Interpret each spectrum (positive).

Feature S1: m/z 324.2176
m/z:50.007 i:3, m/z:54.048 i:3, m/z:70.925 i:3, m/z:86.097 i:4, m/z:101.072 i:4, m/z:149.024 i:100 ann:C8H5O3+, m/z:205.086 i:17, m/z:227.126 i:4, m/z:304.829 i:4
ID: Likely formula C18H26O4 ([M+NH4]+, ion C18H30NO4+). (p = 0.70). RT = 171 s

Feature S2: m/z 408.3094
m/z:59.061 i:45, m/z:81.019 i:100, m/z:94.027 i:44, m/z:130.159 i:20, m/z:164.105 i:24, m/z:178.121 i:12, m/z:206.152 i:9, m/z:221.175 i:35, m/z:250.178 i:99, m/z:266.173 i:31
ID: By mass alone: 130.159 C8H20N+. RT = 161 s

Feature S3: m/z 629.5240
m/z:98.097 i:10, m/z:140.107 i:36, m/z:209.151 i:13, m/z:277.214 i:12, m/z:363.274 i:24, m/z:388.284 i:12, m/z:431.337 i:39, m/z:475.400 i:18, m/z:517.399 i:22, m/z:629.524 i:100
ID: By mass alone: 140.107 C8H14NO+, 98.097 C6H12N+. RT = 229 s

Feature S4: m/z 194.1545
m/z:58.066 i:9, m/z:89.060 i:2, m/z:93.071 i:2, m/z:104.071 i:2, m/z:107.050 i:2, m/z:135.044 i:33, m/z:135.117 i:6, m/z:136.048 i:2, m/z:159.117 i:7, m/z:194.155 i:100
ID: Likely formula C12H19NO ([M+H]+, ion C12H20NO+). RT = 174 s

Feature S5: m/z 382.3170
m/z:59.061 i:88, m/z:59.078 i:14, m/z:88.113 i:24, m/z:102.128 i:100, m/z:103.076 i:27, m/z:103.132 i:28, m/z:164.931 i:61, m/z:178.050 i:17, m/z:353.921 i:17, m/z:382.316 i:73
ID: By mass alone: 103.076 C5H11O2+, 102.128 C6H16N+, 88.113 C5H14N+. RT = 158 s

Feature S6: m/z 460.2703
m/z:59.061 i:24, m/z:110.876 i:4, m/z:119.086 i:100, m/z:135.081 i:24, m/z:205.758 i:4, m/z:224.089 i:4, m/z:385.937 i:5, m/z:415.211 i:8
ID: Candidate ion formulas, none certain: C26H38NO6+ 0.29. By mass alone: 135.081 C9H11O+, 119.086 C9H11+. RT = 173 s

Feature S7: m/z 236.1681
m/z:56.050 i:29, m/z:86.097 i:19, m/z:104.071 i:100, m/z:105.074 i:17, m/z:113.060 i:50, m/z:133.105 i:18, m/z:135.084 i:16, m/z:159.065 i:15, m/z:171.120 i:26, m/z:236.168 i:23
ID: Candidate ion formulas, none certain: C11H26NO2S+ 0.72. The first would be C11H25NO2S as [M+H]+. Under C11H26NO2S+: assigned ions: 171.120 C10H19S+, 135.084 C6H15OS+, 133.105 C7H17S+, 113.060 C6H9O2+, 104.071 C4H10NO2+, 86.097 C5H12N+, 56.050 C3H6N+. RT = 173 s

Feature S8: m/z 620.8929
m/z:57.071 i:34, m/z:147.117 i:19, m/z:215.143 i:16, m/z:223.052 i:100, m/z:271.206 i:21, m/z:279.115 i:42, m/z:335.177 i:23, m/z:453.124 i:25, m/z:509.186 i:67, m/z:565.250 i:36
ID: By mass alone: 147.117 C11H15+. RT = 235 s

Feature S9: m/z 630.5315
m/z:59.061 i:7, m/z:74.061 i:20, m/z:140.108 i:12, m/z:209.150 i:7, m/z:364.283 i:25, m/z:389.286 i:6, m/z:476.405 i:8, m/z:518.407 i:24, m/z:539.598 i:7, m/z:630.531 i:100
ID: By mass alone: 140.108 C8H14NO+, 59.061 C2H7N2+. RT = 180 s

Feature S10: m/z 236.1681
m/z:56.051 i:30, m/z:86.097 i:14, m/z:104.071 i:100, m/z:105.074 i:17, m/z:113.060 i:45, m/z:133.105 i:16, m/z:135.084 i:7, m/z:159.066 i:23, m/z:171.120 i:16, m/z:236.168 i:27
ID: By mass alone: 104.071 C4H10NO2+, 86.097 C5H12N+. RT = 217 s

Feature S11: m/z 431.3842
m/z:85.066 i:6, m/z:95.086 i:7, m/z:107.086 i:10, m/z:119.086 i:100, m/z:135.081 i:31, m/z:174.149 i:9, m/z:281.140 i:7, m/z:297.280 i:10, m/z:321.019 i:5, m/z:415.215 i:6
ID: Candidate ion formulas, none certain: C24H51N2O4+ 0.49. By mass alone: 135.081 C9H11O+, 119.086 C9H11+, 107.086 C8H11+, 95.086 C7H11+, 85.066 C5H9O+. RT = 164 s

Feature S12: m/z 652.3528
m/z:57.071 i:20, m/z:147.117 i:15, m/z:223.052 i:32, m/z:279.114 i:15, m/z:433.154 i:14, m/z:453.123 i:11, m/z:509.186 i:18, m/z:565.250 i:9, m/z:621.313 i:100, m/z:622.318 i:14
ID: Mass differences fit CH5N to 621.313. By mass alone: 147.117 C11H15+. RT = 233 s

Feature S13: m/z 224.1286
m/z:60.082 i:10 ann:C3H10N+, m/z:79.055 i:18 ann:C6H7+, m/z:88.113 i:9 ann:C5H14N+, m/z:91.055 i:11 ann:C7H7+, m/z:93.071 i:44 ann:C7H9+, m/z:102.128 i:100, m/z:121.065 i:29 ann:C8H9O+, m/z:165.055 i:45 ann:C9H9O3+ (C3H9N lost), m/z:183.092 i:11, m/z:224.128 i:76 ann:C12H18NO3+ (precursor)
ID: Ion formula C12H18NO3+; adduct and structure open. (p = 1.00). RT = 181 s

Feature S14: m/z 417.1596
m/z:57.071 i:40 ann:C4H9+, m/z:83.050 i:19 ann:C5H7O+, m/z:119.086 i:9 ann:C9H11+, m/z:147.117 i:56 ann:C11H15+, m/z:165.031 i:7, m/z:215.143 i:7 ann:C15H19O+, m/z:223.052 i:8 ann:C11H12O3P+, m/z:229.003 i:19 ann:C5H11O6P2+, m/z:361.098 i:7 ann:C15H23O6P2+ (C4H8 lost), m/z:417.160 i:100 ann:C19H31O6P2+ (precursor)
ID: Likely formula C19H30O6P2 ([M+H]+, ion C19H31O6P2+). A better scan would help confirm this. (p = 0.75). RT = 233 s.
Chance of each structure for C19H30O6P2 [M+H]+: CC(C)(C)c1ccc(OP2OCC3(COP(O)OC3)CO2)c(C(C)(C)C)c1 0.28 | none of these 0.72

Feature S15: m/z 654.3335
m/z:57.071 i:8 ann:C4H9+, m/z:83.050 i:13 ann:C5H7O+, m/z:147.117 i:18 ann:C11H15+, m/z:337.022 i:17, m/z:363.726 i:3, m/z:393.087 i:16 ann:C15H23O8P2+, m/z:525.180 i:3, m/z:581.249 i:3, m/z:637.307 i:100 ann:C33H51O8P2+ (NH3 lost), m/z:638.306 i:14 ann:C32H50NO8P2+ (CH4 lost)
ID: [M+NH4]+ of C33H50O8P2; best candidate, uncertain: CC(C)(C)c1ccc(OP2(=O)OCC3(CO2)COP(=O)(Oc2ccc(C(C)(C)C)cc2C(C)(C)C)OC3)c(C(C)(C)C)c1. (p = 0.63). RT = 167 s.
Chance of each structure for C33H50O8P2 [M+NH4]+: CC(C)(C)c1ccc(OP2(=O)OCC3(CO2)COP(=O)(Oc2ccc(C(C)(C)C)cc2C(C)(C)C)OC3)c(C(C)(C)C)c1 0.63 | none of these 0.37

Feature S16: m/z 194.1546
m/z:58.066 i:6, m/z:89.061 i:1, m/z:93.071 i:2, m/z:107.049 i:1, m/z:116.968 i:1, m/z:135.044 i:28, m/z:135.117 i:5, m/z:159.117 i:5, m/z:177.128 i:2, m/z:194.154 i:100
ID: Likely formula C12H19NO ([M+H]+, ion C12H20NO+). RT = 218 s

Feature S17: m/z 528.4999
m/z:57.071 i:61 ann:C4H9+, m/z:59.061 i:100, m/z:71.086 i:77 ann:C5H11+, m/z:85.102 i:40 ann:C6H13+, m/z:101.061 i:28 ann:C5H9O2+, m/z:111.045 i:23 ann:C6H7O2+, m/z:129.055 i:33 ann:C6H9O3+, m/z:147.065 i:24 ann:C6H11O4+, m/z:311.258 i:28, m/z:329.269 i:16
ID: Likely formula C32H62O4 ([M+NH4]+, ion C32H66NO4+). (p = 0.91). RT = 215 s.
Chance of each structure for C32H62O4 [M+NH4]+: bis(11-methyldodecyl) hexanedioate, CC(C)CCCCCCCCCCOC(=O)CCCCC(=O)OCCCCCCCCCCC(C)C 0.16 | ditridecyl hexanedioate, CCCCCCCCCCCCCOC(=O)CCCCC(=O)OCCCCCCCCCCCCC 0.12 | none of these 0.72

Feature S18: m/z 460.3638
m/z:57.071 i:57 ann:C4H9+, m/z:67.055 i:6 ann:C5H7+, m/z:71.086 i:30 ann:C5H11+, m/z:99.081 i:28 ann:C6H11O+, m/z:109.102 i:11 ann:C8H13+, m/z:119.086 i:7 ann:C9H11+, m/z:127.112 i:36 ann:C8H15O+, m/z:299.222 i:100 ann:C17H31O4+, m/z:300.225 i:8, m/z:327.254 i:45 ann:C19H35O4+
ID: Best ion formula, uncertain: C25H50NO6+. RT = 236 s

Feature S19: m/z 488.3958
m/z:57.071 i:55 ann:C4H9+, m/z:59.061 i:6, m/z:67.055 i:6 ann:C5H7+, m/z:109.102 i:12 ann:C8H13+, m/z:127.112 i:39 ann:C8H15O+, m/z:132.007 i:4, m/z:132.991 i:2, m/z:173.033 i:5, m/z:327.254 i:100 ann:C19H35O4+, m/z:328.256 i:9
ID: Best ion formula, uncertain: C27H54NO6+. RT = 216 s

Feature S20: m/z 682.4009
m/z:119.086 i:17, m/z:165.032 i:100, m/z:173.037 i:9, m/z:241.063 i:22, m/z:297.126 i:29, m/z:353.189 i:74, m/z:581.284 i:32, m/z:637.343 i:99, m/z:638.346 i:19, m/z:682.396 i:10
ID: Mass differences fit C2H7N to 637.343. By mass alone: 119.086 C9H11+. RT = 158 s

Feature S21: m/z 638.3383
m/z:57.071 i:24 ann:C4H9+, m/z:223.052 i:100 ann:C11H12O3P+, m/z:241.063 i:17 ann:C11H14O4P+, m/z:271.206 i:19 ann:C19H27O+, m/z:279.115 i:38 ann:C15H20O3P+, m/z:453.124 i:32 ann:C21H27O7P2+, m/z:509.187 i:50 ann:C25H35O7P2+, m/z:565.250 i:28 ann:C29H43O7P2+ (C4H11N lost), m/z:621.312 i:93 ann:C33H51O7P2+ (NH3 lost), m/z:622.315 i:17
ID: [M+NH4]+ of C33H50O7P2; best candidate, uncertain: CC(C)(C)c1ccc(OP2OCC3(CO2)COP(=O)(Oc2ccc(C(C)(C)C)cc2C(C)(C)C)OC3)c(C(C)(C)C)c1. (p = 0.55). RT = 231 s.
Chance of each structure for C33H50O7P2 [M+NH4]+: CC(C)(C)c1ccc(OP2OCC3(CO2)COP(=O)(Oc2ccc(C(C)(C)C)cc2C(C)(C)C)OC3)c(C(C)(C)C)c1 0.55 | none of these 0.45

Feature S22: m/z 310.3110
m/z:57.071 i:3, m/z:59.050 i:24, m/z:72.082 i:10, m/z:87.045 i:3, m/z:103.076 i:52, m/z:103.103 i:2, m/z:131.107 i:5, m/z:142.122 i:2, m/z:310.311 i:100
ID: Ion formula C20H40NO+; adduct and structure open. A better scan would help confirm this. RT = 226 s

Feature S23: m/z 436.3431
m/z:57.071 i:9 ann:C4H9+, m/z:71.086 i:15 ann:C5H11+, m/z:149.024 i:100 ann:C8H5O3+, m/z:150.026 i:4, m/z:167.034 i:16 ann:C8H7O4+, m/z:279.158 i:4
ID: Likely formula C26H42O4 ([M+NH4]+, ion C26H46NO4+). Class: Benzene and substituted derivatives. (p = 0.93). RT = 170 s.
Chance of each structure for C26H42O4 [M+NH4]+: Dinonyl phthalate, CCCCCCCCCOC(=O)c1ccccc1C(=O)OCCCCCCCCC 0.11 | Octyl decyl phthalate, CCCCCCCCCCOC(=O)c1ccccc1C(=O)OCCCCCCCC 0.05 | 1-O-heptyl 2-O-undecyl benzene-1,2-dicarboxylate, CCCCCCCCCCCOC(=O)c1ccccc1C(=O)OCCCCCCC 0.04 | bis(2-ethylheptyl) benzene-1,2-dicarboxylate, CCCCCC(CC)COC(=O)c1ccccc1C(=O)OCC(CC)CCCCC 0.03 | none of these 0.77

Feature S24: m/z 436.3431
m/z:57.071 i:8 ann:C4H9+, m/z:59.061 i:7, m/z:71.086 i:17 ann:C5H11+, m/z:92.085 i:2, m/z:149.024 i:100 ann:C8H5O3+, m/z:150.027 i:3, m/z:167.035 i:17 ann:C8H7O4+, m/z:279.160 i:3
ID: Likely formula C26H42O4 ([M+NH4]+, ion C26H46NO4+). (p = 0.92). RT = 216 s.
Chance of each structure for C26H42O4 [M+NH4]+: Dinonyl phthalate, CCCCCCCCCOC(=O)c1ccccc1C(=O)OCCCCCCCCC 0.11 | Octyl decyl phthalate, CCCCCCCCCCOC(=O)c1ccccc1C(=O)OCCCCCCCC 0.05 | 1-O-heptyl 2-O-undecyl benzene-1,2-dicarboxylate, CCCCCCCCCCCOC(=O)c1ccccc1C(=O)OCCCCCCC 0.04 | bis(2-ethylheptyl) benzene-1,2-dicarboxylate, CCCCCC(CC)COC(=O)c1ccccc1C(=O)OCC(CC)CCCCC 0.03 | none of these 0.77

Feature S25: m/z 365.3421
m/z:57.071 i:3, m/z:59.061 i:3, m/z:67.055 i:28 ann:C5H7+, m/z:81.071 i:7 ann:C6H9+, m/z:88.113 i:100, m/z:109.102 i:73 ann:C8H13+
ID: Best ion formula, uncertain: C24H45O2+. Another ion of the same compound would help confirm this. (p = 0.74). RT = 215 s

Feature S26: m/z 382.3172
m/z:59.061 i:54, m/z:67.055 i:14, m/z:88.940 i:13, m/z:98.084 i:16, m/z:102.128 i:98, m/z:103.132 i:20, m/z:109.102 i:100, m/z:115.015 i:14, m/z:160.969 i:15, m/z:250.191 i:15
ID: By mass alone: 109.102 C8H13+, 102.128 C6H16N+. RT = 212 s

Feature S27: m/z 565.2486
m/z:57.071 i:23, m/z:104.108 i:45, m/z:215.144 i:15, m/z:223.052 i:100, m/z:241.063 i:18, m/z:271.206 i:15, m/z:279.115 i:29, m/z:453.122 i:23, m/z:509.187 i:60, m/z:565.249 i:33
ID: Mass differences fit C4H8 to 509.187. By mass alone: 104.108 C5H14NO+. RT = 234 s

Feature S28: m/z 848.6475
m/z:71.086 i:39 ann:C5H11+, m/z:85.102 i:22 ann:C6H13+, m/z:87.045 i:15 ann:C4H7O2+, m/z:89.060 i:100, m/z:133.086 i:59, m/z:147.081 i:9 ann:C10H11O+, m/z:177.113 i:8, m/z:417.374 i:18 ann:C28H49O2+, m/z:831.620 i:9 ann:C46H87O12+ (NH3 lost), m/z:848.643 i:37 ann:C46H90NO12+ (precursor)
ID: Tentatively CCCCCCCCCCCCCCCCCCc1ccc(OCCOCCOCCOCCOCCOCCOCCOCCOCCOCCOCCO)cc1 or a related isomer (C46H86O12, [M+NH4]+). (p = 0.63). RT = 237 s.
Chance of each structure for C46H86O12 [M+NH4]+: CCCCCCCCCCCCCCCCCCc1ccc(OCCOCCOCCOCCOCCOCCOCCOCCOCCOCCOCCO)cc1 0.63 | none of these 0.37

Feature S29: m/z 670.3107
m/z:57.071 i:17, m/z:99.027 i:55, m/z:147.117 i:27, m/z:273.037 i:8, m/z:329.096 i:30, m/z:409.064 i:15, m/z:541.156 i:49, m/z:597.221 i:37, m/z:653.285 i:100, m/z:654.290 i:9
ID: Mass differences fit NH3 to 653.285. By mass alone: 147.117 C11H15+. RT = 163 s

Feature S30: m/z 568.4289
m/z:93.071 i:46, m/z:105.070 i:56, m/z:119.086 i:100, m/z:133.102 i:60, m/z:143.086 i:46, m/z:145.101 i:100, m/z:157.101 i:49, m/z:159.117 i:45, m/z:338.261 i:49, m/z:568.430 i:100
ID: Candidate ion formulas, none certain: C36H59NO2P+ 0.14. By mass alone: 159.117 C12H15+, 157.101 C12H13+, 145.101 C11H13+, 143.086 C11H11+, 133.102 C10H13+, 119.086 C9H11+, 105.070 C8H9+, 93.071 C7H9+. RT = 221 s

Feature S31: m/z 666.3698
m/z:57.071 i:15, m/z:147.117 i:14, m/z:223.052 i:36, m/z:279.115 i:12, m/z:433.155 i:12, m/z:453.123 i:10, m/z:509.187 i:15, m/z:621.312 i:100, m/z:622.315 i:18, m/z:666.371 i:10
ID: By mass alone: 147.117 C11H15+. RT = 231 s

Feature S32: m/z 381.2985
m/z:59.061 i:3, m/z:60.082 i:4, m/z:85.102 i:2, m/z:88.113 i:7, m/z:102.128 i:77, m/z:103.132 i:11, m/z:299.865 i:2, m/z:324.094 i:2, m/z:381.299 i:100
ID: By mass alone: 102.128 C6H16N+, 88.113 C5H14N+. RT = 224 s

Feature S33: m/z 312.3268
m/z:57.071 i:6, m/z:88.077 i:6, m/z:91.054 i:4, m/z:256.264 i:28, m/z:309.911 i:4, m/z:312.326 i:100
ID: Likely formula C20H41NO ([M+H]+, ion C20H42NO+). RT = 217 s

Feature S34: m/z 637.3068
m/z:83.050 i:13 ann:C5H7O+, m/z:92.084 i:7, m/z:147.117 i:21 ann:C11H15+, m/z:211.995 i:6, m/z:239.832 i:6, m/z:304.769 i:7, m/z:438.914 i:6, m/z:449.150 i:33 ann:C19H31O8P2+, m/z:581.245 i:11 ann:C29H43O8P2+ (C4H8 lost), m/z:637.306 i:100 ann:C33H51O8P2+ (precursor)
ID: Likely formula C33H50O8P2 ([M+H]+, ion C33H51O8P2+). A better scan would help confirm this. (p = 0.71). RT = 166 s.
Chance of each structure for C33H50O8P2 [M+H]+: CC(C)(C)c1ccc(OP2(=O)OCC3(CO2)COP(=O)(Oc2ccc(C(C)(C)C)cc2C(C)(C)C)OC3)c(C(C)(C)C)c1 0.27 | none of these 0.73

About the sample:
Source: Homo sapiens
Method: positive mode (ESI+)
Material: plasma
Extract: chloroform/methanol (2:1)
Study: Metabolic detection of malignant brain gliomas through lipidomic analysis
